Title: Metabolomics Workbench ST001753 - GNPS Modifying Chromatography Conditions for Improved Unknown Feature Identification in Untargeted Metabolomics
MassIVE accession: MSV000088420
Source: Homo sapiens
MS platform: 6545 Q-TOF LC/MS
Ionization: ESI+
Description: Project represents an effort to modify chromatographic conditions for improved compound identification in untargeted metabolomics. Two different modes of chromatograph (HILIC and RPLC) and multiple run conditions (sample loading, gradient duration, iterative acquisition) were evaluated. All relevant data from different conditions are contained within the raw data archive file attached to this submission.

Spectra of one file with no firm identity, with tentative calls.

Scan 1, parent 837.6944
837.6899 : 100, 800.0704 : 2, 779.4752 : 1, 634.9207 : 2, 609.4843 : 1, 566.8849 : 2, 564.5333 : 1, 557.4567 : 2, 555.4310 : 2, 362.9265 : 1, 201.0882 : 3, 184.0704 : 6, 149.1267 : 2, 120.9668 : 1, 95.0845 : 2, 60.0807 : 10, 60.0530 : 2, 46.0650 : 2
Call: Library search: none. No formula scored well. Low-mass fragments fit 60.0807 C3H10N+, 46.0650 C2H8N+.

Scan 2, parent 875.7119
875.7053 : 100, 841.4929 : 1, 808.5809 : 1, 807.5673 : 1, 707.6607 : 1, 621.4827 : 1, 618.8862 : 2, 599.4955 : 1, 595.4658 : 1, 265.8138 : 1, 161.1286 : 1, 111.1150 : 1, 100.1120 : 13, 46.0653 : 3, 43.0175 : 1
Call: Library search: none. No formula scored well. Low-mass fragments fit 100.1120 C6H14N+, 46.0653 C2H8N+, 43.0175 C2H3O+.

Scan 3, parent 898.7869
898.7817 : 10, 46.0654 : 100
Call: Ion formula probably C57H104NO6+. Estimated probability 0.68.

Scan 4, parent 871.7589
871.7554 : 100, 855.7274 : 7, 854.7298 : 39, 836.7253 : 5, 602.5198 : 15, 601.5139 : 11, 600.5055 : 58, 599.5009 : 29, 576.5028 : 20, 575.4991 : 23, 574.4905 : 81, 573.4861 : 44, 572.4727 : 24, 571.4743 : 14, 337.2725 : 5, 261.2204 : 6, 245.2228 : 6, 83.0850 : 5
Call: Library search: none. No formula scored well. Precursor loses NH3 to 854.7298. Low-mass fragments fit 83.0850 C6H11+.

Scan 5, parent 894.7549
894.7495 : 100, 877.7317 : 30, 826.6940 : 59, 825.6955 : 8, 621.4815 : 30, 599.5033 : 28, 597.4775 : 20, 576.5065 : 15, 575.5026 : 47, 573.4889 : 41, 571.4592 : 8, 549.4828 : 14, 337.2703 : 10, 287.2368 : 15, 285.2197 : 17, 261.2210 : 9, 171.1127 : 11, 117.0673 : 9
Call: The ion is C57H100NO6+.

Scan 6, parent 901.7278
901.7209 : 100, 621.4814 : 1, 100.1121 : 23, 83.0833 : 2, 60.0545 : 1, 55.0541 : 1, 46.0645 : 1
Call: Ion formula probably C57H98NaO6+.

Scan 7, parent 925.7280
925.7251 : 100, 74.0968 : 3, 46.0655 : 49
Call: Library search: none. No formula scored well. Low-mass fragments fit 74.0968 C4H12N+, 46.0655 C2H8N+.

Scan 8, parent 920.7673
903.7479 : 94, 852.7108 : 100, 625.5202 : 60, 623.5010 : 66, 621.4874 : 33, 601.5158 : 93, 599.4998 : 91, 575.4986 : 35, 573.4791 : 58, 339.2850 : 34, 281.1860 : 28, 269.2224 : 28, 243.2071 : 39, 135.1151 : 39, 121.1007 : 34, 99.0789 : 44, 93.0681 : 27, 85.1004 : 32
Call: The ion is C59H102NO6+.

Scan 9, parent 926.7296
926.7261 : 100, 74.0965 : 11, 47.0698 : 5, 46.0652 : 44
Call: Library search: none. No formula scored well. Low-mass fragments fit 74.0965 C4H12N+, 46.0652 C2H8N+.

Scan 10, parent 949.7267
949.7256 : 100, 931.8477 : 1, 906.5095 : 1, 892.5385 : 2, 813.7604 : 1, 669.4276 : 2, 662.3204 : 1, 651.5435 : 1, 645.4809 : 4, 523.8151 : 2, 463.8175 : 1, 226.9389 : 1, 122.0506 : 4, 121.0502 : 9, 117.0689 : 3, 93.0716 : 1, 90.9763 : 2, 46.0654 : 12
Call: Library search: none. No formula scored well. Low-mass fragments fit 117.0689 C9H9+, 46.0654 C2H8N+.

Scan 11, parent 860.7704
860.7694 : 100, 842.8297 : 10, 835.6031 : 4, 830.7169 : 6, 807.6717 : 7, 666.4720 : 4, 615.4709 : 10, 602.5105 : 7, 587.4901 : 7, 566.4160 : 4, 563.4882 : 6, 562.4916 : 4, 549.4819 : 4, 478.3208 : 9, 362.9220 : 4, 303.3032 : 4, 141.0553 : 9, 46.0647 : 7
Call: Ion formula probably C54H102NO6+.

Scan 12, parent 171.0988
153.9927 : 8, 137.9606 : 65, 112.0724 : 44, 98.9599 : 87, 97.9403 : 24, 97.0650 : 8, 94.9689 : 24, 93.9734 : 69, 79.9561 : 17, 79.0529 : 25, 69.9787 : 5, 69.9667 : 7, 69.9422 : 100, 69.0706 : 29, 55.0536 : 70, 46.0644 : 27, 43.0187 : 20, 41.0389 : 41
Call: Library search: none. No formula scored well. Low-mass fragments fit 97.0650 C6H9O+, 46.0644 C2H8N+.

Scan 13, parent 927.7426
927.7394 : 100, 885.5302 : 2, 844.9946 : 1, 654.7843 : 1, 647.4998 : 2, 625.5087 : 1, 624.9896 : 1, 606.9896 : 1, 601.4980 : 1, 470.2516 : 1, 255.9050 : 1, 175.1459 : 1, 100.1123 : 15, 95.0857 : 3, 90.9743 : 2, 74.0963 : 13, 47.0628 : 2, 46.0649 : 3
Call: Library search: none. No formula scored well. Low-mass fragments fit 100.1123 C6H14N+, 95.0857 C7H11+, 74.0963 C4H12N+, 46.0649 C2H8N+.

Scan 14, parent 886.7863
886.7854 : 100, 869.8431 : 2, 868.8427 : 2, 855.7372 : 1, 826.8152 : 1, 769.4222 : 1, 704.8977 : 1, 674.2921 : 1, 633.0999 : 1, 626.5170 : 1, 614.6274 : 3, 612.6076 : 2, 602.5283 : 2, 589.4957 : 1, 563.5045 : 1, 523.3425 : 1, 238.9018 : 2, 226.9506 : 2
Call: Ion formula probably C56H104NO6+.

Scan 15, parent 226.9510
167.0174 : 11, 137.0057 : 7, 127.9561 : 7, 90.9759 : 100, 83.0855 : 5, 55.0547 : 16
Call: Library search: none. No formula scored well.

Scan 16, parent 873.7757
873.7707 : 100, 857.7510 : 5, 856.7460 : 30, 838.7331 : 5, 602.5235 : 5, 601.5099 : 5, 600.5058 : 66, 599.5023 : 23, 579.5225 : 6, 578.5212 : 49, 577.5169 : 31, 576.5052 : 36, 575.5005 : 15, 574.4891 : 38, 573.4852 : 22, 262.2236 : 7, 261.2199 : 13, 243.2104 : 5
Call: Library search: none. No formula scored well. Precursor loses NH3 to 856.7460.

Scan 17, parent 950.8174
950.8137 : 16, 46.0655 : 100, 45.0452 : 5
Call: Ion formula probably C61H108NO6+. Estimated probability 0.79.

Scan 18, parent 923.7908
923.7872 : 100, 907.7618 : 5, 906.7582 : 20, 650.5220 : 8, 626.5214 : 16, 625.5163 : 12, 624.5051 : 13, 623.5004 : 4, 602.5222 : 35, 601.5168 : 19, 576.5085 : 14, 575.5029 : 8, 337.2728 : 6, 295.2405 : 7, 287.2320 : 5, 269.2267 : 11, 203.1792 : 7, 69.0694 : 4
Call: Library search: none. No formula scored well. Low-mass fragments fit 69.0694 C5H9+.

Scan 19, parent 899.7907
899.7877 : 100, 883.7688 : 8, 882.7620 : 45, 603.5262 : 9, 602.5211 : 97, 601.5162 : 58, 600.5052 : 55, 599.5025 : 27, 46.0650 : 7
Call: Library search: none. No formula scored well. Precursor loses NH3 to 882.7620. Low-mass fragments fit 46.0650 C2H8N+.

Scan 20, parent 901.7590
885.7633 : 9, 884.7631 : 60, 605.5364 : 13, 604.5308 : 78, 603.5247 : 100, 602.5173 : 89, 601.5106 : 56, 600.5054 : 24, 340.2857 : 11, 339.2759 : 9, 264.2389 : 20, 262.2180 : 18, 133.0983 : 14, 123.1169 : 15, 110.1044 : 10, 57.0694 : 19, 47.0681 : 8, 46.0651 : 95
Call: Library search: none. No formula scored well. Low-mass fragments fit 123.1169 C9H15+, 57.0694 C4H9+, 46.0651 C2H8N+.

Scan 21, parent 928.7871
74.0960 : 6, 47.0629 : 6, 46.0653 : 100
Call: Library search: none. No formula scored well. Low-mass fragments fit 74.0960 C4H12N+, 46.0653 C2H8N+.

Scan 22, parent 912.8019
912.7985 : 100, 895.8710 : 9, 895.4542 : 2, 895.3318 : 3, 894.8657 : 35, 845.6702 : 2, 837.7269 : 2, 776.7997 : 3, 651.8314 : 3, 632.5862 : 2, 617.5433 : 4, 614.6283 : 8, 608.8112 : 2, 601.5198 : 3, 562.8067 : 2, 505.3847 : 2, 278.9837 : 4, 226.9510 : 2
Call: Ion formula probably C58H106NO6+.

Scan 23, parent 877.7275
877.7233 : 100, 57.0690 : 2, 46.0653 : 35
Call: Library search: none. No formula scored well. Low-mass fragments fit 57.0690 C4H9+, 46.0653 C2H8N+.

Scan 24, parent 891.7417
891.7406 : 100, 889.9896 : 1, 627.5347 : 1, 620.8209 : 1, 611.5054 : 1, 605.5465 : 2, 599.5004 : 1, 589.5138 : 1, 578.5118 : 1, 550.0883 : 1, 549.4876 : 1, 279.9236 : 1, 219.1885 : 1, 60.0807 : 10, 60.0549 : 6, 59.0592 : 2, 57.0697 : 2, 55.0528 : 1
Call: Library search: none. No formula scored well. Low-mass fragments fit 60.0807 C3H10N+, 57.0697 C4H9+.

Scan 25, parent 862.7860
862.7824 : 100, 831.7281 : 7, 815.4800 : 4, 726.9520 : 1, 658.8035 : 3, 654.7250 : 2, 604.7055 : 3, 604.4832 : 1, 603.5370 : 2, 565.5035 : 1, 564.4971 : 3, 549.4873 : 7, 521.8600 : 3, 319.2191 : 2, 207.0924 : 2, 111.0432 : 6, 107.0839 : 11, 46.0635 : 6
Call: Ion formula probably C54H104NO6+.
